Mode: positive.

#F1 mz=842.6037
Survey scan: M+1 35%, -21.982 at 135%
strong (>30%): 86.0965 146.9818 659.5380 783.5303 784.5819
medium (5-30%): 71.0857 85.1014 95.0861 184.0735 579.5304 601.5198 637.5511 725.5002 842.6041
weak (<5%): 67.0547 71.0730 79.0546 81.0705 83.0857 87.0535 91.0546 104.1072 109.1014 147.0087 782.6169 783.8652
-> C48H86NNaO7P+; most likely C48H86NO7P as [M+Na]+. No structure assigned. Class: Glycerophospholipids. Estimated probability 0.87. Eluted at 19.2 min. CE 32.
Peaks:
m/z 842.6041 precursor
m/z 783.5303 C45H77NaO7P+ (loss of C3H9N)
m/z 601.5198 C39H69O4+
m/z 146.9818 C2H5NaO4P+
m/z 95.0861 C7H11+
m/z 86.0965 C5H12N+
m/z 85.1014 C6H13+
m/z 71.0857 C5H11+

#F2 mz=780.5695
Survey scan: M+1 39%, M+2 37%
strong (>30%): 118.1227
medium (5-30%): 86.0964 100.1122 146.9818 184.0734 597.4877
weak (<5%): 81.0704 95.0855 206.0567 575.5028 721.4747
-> Best ion formula, uncertain: C43H84KNO6P+. Another ion of the same compound would help confirm this. Estimated probability 0.80. Eluted at 19.1 min. CE 32.
Peaks:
m/z 118.1227 C6H16NO+
m/z 100.1122 C6H14N+
m/z 86.0964 C5H12N+

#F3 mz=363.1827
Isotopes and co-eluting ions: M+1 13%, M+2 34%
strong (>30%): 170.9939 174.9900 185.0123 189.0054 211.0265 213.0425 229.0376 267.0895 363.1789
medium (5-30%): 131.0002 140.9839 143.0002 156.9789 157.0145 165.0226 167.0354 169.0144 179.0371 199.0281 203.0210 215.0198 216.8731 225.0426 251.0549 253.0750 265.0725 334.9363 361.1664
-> Reads as metal adduct ion. Estimated probability 0.92. Eluted at 19.0 min. CE 32.

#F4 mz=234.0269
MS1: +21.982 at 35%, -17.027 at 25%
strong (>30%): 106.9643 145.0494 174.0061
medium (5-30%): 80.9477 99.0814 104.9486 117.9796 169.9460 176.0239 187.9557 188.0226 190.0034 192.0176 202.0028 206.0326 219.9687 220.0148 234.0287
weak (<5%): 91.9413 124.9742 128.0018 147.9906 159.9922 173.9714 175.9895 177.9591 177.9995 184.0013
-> Precursor loses CO to 206.0326, C2H2O to 192.0176, CH2O2 to 188.0226, C2H4O2 to 174.0061. Eluted at 19.2 min. CE 32.

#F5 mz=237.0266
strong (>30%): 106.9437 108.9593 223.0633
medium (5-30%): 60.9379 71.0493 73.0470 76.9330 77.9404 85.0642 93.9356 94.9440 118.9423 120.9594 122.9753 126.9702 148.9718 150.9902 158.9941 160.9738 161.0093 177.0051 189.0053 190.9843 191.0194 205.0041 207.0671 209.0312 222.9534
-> By mass alone: 71.0493 C4H7O+. The spectrum may be mixed. Eluted at 19.2 min. CE 32.

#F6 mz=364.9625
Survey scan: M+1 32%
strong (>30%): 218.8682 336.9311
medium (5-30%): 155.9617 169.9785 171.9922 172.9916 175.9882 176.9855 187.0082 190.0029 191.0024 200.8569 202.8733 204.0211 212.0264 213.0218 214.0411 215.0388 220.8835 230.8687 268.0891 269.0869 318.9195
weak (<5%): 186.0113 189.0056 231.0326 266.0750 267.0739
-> Reads as inorganic or metal-containing ion. A better scan would help confirm this. Estimated probability 0.78. Eluted at 19.1 min. CE 32.

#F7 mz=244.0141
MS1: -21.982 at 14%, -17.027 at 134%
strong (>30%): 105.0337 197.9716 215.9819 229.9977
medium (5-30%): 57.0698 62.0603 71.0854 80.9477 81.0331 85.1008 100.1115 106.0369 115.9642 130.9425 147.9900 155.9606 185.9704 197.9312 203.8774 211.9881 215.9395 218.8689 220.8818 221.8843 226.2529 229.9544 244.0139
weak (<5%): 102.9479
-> Precursor loses C2H4 to 215.9819, CH4O to 211.9881, C2H6O to 197.9716. By mass alone: 62.0603 C2H8NO+. Eluted at 19.1 min. CE 32.

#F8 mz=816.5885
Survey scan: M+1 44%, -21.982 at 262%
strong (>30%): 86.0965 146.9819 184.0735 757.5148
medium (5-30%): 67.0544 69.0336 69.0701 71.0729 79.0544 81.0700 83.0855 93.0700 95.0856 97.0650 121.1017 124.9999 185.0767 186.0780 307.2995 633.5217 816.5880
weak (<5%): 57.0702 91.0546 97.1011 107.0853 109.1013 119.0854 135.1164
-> Best ion formula, uncertain: C46H84NNaO7P+. Class: Glycerophospholipids. Estimated probability 0.57. Eluted at 19.1 min. CE 32.
Peaks:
m/z 816.5880 precursor
m/z 757.5148 C43H75NaO7P+ (loss of C3H9N)
m/z 307.2995 C21H39O+
m/z 146.9819 C2H5NaO4P+
m/z 121.1017 C9H13+
m/z 109.1013 C8H13+
m/z 107.0853 C8H11+
m/z 97.1011 C7H13+
m/z 97.0650 C6H9O+
m/z 95.0856 C7H11+
m/z 93.0700 C7H9+
m/z 91.0546 C7H7+
m/z 86.0965 C5H12N+
m/z 83.0855 C6H11+
m/z 81.0700 C6H9+
m/z 79.0544 C6H7+
m/z 69.0701 C5H9+
m/z 69.0336 C4H5O+
m/z 67.0544 C5H7+
m/z 57.0702 C4H9+

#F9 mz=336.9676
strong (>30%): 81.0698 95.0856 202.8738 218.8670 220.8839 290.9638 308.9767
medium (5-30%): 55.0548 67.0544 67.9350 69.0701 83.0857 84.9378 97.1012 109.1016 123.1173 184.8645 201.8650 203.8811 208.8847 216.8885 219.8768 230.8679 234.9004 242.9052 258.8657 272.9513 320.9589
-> Reads as inorganic or metal-containing ion. Estimated probability 0.80. The spectrum may be mixed. Eluted at 19.1 min. CE 32.

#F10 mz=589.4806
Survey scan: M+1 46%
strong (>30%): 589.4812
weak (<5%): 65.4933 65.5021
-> Composition C35H66NaO5+; not identified further. Another ion of the same compound would help confirm this. Eluted at 19.2 min. CE 32.

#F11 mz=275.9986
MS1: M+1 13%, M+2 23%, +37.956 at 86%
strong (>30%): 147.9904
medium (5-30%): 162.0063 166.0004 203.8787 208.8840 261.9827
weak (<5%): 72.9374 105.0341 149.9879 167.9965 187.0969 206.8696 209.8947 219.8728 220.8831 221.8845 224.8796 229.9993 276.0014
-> Reads as inorganic or metal-containing ion. Estimated probability 0.80. Eluted at 19.2 min. CE 32.

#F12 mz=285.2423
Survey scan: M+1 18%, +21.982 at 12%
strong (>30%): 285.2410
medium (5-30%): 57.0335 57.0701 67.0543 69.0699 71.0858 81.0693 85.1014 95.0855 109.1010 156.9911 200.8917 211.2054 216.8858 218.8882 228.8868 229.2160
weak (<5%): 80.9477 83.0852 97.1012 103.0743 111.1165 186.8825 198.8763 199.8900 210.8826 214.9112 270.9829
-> Composition C17H33O3+; not identified further. Estimated probability 0.99. Eluted at 19.0 min. CE 32.
Peaks:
m/z 285.2410 precursor
m/z 229.2160 C14H29O2+ (loss of C3H4O)
m/z 211.2054 C14H27O+ (loss of C3H6O2)
m/z 111.1165 C8H15+
m/z 109.1010 C8H13+
m/z 97.1012 C7H13+
m/z 95.0855 C7H11+
m/z 85.1014 C6H13+
m/z 83.0852 C6H11+
m/z 81.0693 C6H9+
m/z 71.0858 C5H11+
m/z 69.0699 C5H9+
m/z 67.0543 C5H7+
m/z 57.0701 C4H9+
m/z 57.0335 C3H5O+

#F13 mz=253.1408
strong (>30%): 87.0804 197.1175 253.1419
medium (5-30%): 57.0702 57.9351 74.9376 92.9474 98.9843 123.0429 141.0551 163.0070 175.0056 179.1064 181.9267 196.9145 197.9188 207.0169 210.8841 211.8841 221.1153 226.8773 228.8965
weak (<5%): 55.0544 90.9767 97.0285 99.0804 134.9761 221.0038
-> By mass alone: 99.0804 C6H11O+, 87.0804 C5H11O+, 57.0702 C4H9+, 55.0544 C4H7+. The spectrum may be mixed. Eluted at 19.2 min. CE 32.

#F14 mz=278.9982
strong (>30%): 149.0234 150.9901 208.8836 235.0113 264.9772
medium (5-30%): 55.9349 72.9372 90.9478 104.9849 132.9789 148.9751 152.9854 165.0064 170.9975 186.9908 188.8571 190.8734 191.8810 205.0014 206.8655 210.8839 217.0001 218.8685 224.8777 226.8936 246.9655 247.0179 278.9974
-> Reads as inorganic or metal-containing ion. Estimated probability 0.80. The spectrum may be mixed. Eluted at 19.2 min. CE 32.

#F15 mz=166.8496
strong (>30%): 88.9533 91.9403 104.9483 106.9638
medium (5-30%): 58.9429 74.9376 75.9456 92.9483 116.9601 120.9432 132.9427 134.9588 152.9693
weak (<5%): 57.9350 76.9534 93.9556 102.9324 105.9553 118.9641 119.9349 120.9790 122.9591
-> Reads as inorganic or metal-containing ion. Estimated probability 0.80. The spectrum may be mixed. Eluted at 19.0 min. CE 32.

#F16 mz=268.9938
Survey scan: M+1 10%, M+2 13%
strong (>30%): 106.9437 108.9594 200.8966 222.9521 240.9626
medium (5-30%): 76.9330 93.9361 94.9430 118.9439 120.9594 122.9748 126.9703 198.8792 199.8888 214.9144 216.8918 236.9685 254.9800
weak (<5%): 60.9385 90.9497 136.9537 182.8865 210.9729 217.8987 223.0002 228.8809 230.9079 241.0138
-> Reads as inorganic or metal-containing ion. Estimated probability 0.80. Eluted at 19.1 min. CE 32.

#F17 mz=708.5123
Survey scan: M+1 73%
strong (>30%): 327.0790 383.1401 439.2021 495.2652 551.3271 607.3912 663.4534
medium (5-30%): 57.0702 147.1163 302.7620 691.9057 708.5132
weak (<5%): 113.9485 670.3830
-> Precursor loses C2H7N to 663.4534. By mass alone: 57.0702 C4H9+. Formula candidates: C44H71NO4P+, score 0.29. Eluted at 19.1 min. CE 32.

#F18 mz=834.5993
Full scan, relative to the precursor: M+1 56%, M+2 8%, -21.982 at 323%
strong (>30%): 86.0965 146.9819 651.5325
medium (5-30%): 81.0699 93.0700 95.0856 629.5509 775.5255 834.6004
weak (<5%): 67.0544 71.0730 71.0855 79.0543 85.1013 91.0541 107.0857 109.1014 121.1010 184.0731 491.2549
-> C46H86NNaO8P+; most likely C46H86NO8P as [M+Na]+. No structure assigned. Class: Glycerophospholipids. Estimated probability 0.83. Eluted at 19.1 min. CE 32.
Peaks:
m/z 834.6004 precursor
m/z 775.5255 C43H77NaO8P+ (loss of C3H9N)
m/z 629.5509 C41H73O4+
m/z 146.9819 C2H5NaO4P+
m/z 95.0856 C7H11+
m/z 93.0700 C7H9+
m/z 86.0965 C5H12N+
m/z 81.0699 C6H9+
m/z 67.0544 C5H7+

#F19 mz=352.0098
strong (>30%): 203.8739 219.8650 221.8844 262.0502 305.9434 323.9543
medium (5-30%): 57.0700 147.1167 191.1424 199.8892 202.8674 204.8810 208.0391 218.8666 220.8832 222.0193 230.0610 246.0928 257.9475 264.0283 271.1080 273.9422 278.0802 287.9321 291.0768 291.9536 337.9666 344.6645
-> Reads as inorganic or metal-containing ion. Estimated probability 0.80. The spectrum may be mixed. Eluted at 19.1 min. CE 32.

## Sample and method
Organism: Homo sapiens
Acquired on: Thermo Q Exactive HF-X Orbitrap
Sample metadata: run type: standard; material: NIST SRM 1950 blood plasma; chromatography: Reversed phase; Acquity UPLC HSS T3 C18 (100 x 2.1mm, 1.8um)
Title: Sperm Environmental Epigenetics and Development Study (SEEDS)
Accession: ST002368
